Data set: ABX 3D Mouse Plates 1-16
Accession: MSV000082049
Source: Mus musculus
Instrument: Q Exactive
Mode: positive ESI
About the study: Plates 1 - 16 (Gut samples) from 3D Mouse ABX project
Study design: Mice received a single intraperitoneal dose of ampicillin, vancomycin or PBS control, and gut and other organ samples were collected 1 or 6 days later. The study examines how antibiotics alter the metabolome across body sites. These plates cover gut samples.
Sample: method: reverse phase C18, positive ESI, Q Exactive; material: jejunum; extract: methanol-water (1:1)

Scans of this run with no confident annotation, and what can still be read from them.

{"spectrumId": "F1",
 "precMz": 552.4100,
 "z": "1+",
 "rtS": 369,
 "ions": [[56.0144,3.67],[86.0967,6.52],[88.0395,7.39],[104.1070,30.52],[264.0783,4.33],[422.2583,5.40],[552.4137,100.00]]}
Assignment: By mass alone: 104.1070 C5H14NO+, 88.0395 C3H6NO2+, 86.0967 C5H12N+. Candidate ion formulas, none certain: C28H58NO9+, score 0.28. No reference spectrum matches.

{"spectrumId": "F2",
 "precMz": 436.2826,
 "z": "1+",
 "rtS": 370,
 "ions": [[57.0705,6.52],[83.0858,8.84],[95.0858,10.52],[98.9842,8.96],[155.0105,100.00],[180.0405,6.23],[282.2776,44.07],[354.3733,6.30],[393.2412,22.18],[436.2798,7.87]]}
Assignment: Probably LPE 16:0, C21H44NO7P, as [M+H-H2O]+. (p = 0.72).
Peak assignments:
  57.0705 = C4H9+
  83.0858 = C6H11+
  95.0858 = C7H11+
  98.9842 = H4O4P+
  155.0105 = C3H8O5P+
  393.2412 = C19H38O6P+ (loss of C2H5N)
  436.2798 = C21H43NO6P+ (precursor)

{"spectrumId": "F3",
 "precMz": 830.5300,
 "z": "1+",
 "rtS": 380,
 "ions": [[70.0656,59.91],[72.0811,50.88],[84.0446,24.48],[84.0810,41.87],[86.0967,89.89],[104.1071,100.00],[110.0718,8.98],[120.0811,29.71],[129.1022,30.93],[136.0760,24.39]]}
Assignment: By mass alone: 136.0760 C8H10NO+, 129.1022 C6H13N2O+, 120.0811 C8H10N+, 104.1071 C5H14NO+, 86.0967 C5H12N+, 84.0810 C5H10N+, 84.0446 C4H6NO+, 72.0811 C4H10N+, 70.0656 C4H8N+. Formula: undetermined. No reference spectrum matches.

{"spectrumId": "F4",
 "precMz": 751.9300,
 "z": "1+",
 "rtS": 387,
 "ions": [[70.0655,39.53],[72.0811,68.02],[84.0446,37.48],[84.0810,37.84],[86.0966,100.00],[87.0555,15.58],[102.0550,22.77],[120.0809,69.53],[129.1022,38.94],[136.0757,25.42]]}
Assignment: By mass alone: 136.0757 C8H10NO+, 129.1022 C6H13N2O+, 120.0809 C8H10N+, 102.0550 C4H8NO2+, 87.0555 C3H7N2O+, 86.0966 C5H12N+, 84.0810 C5H10N+, 84.0446 C4H6NO+, 72.0811 C4H10N+, 70.0655 C4H8N+. Formula: undetermined. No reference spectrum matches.

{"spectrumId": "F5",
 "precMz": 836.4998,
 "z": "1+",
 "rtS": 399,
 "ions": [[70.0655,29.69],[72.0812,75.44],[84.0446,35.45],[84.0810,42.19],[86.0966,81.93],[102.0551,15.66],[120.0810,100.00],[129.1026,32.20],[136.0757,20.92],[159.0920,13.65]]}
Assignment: By mass alone: 159.0920 C10H11N2+, 136.0757 C8H10NO+, 129.1026 C6H13N2O+, 120.0810 C8H10N+, 102.0551 C4H8NO2+, 86.0966 C5H12N+, 84.0810 C5H10N+, 84.0446 C4H6NO+, 72.0812 C4H10N+, 70.0655 C4H8N+. Formula: undetermined. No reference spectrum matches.

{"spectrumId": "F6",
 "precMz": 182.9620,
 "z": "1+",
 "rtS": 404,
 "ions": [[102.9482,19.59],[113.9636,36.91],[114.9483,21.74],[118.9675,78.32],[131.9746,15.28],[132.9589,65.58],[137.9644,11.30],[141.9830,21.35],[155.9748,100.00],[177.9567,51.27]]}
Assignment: Reads as inorganic or metal-containing ion. (p = 0.80)

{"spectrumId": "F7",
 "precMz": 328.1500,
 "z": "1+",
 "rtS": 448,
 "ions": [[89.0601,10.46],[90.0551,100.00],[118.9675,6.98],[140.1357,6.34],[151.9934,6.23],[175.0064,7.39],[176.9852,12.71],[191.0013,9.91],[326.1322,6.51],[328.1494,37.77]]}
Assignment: By mass alone: 90.0551 C3H8NO2+, 89.0601 C4H9O2+. Candidate ion formulas, none certain: C14H22N3O6+, score 0.25. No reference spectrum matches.

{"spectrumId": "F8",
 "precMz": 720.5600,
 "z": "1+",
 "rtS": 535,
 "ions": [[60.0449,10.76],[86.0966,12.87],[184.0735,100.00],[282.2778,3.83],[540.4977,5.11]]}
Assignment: By mass alone: 86.0966 C5H12N+, 60.0449 C2H6NO+. Formula: undetermined. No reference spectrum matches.
